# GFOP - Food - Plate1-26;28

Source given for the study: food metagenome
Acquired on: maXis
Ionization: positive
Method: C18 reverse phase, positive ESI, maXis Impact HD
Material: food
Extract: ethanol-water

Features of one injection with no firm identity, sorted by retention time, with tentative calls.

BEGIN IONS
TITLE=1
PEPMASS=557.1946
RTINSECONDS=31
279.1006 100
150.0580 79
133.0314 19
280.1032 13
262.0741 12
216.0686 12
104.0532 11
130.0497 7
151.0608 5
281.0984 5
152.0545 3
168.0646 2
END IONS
[2M+H]+ of C10H18N2O5S; best candidate, uncertain: gamma-Glutamylmethionine, CSCCC(NC(=O)CCC(N)C(=O)O)C(=O)O. Likely class: Carboxylic acids and derivatives. This ion alone may not settle the call.
Fragment ions: m/z 104.0532 C4H10NS+ | m/z 130.0497 C5H8NO3+ | m/z 133.0314 C5H9O2S+ | m/z 150.0580 C5H12NO2S+ | m/z 216.0686 C9H14NO3S+ | m/z 262.0741 C10H16NO5S+

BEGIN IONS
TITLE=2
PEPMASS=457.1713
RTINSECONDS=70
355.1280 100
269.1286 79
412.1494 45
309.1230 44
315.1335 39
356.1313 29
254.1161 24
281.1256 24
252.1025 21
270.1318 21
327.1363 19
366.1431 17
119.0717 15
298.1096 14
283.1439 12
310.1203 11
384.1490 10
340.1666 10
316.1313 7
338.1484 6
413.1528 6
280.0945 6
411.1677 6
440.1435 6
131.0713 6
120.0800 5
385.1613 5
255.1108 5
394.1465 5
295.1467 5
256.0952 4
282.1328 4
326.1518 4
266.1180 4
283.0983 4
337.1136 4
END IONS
Ion C22H25N4O7+, likely [M+H]+ of C22H24N4O7; structure open.
Fragment ions: m/z 120.0800 C8H10N+ | m/z 252.1025 C16H14NO2+ | m/z 266.1180 C17H16NO2+ | m/z 269.1286 C16H17N2O2+ | m/z 281.1256 C14H19NO5+• | m/z 282.1328 C14H20NO5+ | m/z 283.1439 C17H19N2O2+ | m/z 298.1096 C20H14N2O+• | m/z 309.1230 C18H17N2O3+ | m/z 315.1335 C17H19N2O4+ | m/z 327.1363 C21H17N3O+• | m/z 337.1136 C14H17N4O6+ | m/z 338.1484 C19H20N3O3+ | m/z 355.1280 C19H19N2O5+ | m/z 366.1431 C20H20N3O4+ (loss of C2H5NO3) | m/z 411.1677 C21H23N4O5+ (loss of CH2O2) | m/z 412.1494 C21H22N3O6+ (loss of CH3NO) | m/z 440.1435 C22H22N3O7+ (loss of NH3)
Possible structures for C22H24N4O7 [M+H]+ (probability): NC(=O)CC1NC(=O)C(N)Cc2ccc(O)c(c2)Oc2ccc(cc2)CC(C(=O)O)NC1=O (34%) | CC1NC(=O)C(NC(=O)CN)c2ccc(O)c(c2)-c2cc(ccc2O)CC(C(=O)O)NC1=O (9%) | NC(=O)CC1NC(=O)C(N)Cc2ccc(O)c(c2)Oc2cccc(c2)CC(C(=O)O)NC1=O (7%) | CN(C(=O)CN)C1C(=O)NCC(=O)NC(C(=O)O)Cc2ccc(O)c(c2)-c2cc1ccc2O (3%) | something else (47%)

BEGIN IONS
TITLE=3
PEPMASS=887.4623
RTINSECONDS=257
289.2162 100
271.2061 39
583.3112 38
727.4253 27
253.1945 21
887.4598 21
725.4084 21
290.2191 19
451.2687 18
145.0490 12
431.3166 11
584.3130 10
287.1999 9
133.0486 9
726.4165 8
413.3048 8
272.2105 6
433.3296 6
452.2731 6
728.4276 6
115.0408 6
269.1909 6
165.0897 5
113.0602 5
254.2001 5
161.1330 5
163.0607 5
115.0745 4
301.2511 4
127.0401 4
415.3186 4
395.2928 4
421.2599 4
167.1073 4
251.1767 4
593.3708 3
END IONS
Ion formula probably C44H71O18+. Likely class: Steroids and steroid derivatives.
Fragment ions: m/z 113.0602 C6H9O2+ | m/z 115.0745 C6H11O2+ | m/z 133.0486 C5H9O4+ | m/z 145.0490 C6H9O4+ | m/z 161.1330 C12H17+ | m/z 163.0607 C6H11O5+ | m/z 253.1945 C19H25+ | m/z 269.1909 C19H25O+ | m/z 271.2061 C19H27O+ | m/z 287.1999 C19H27O2+ | m/z 289.2162 C19H29O2+ | m/z 301.2511 C21H33O+ | m/z 413.3048 C27H41O3+ | m/z 415.3186 C27H43O3+ | m/z 431.3166 C27H43O4+ | m/z 433.3296 C27H45O4+ | m/z 451.2687 C25H39O7+ | m/z 583.3112 C30H47O11+ | m/z 725.4084 C38H61O13+ | m/z 727.4253 C38H63O13+ | m/z 887.4598 C44H71O18+ precursor
Possible structures for C44H70O18 [M+H]+ (probability): CC1=C(CCC(C)COC2OC(CO)C(O)C(O)C2O)OC2CC3C4CC(=O)C5CC(OC6OC(COC7OCC(O)C(O)C7O)C(O)C(O)C6O)CCC5(C)C4CCC3(C)C12 (15%) | CC1CCC2(OC1)OC1CC3C4CC(=O)C5CC(OC6OC(COC7OCC(O)C(O)C7O)C(O)C(OC7OC(CO)C(O)C(O)C7O)C6O)CCC5(C)C4CCC3(C)C1C2C (8%) | CC1CCC2(OC1)OC1CC3C4CC=C5CC(OC6OC(CO)C(OC7OC(CO)C(O)C(O)C7O)C(O)C6OC6OC(O)C(O)C(O)C6O)CCC5(C)C4CCC3(C)C1C2C (7%) | C=C(CCC1(O)OC2CC3C4CC=C5CC(OC6OC(CO)C(OC7OCC(O)C(O)C7O)C(O)C6O)CCC5(C)C4CCC3(C)C2C1C)COC1OC(CO)C(O)C(O)C1O (3%) | CC1CCC2(OC1)OC1CC3C4CC=C5CC(OC6OC(CO)C(OC7C(O)OC(CO)C(O)C7O)C(O)C6OC6OC(O)C(O)C(O)C6O)CCC5(C)C4CCC3(C)C1C2C (3%) | something else (64%)
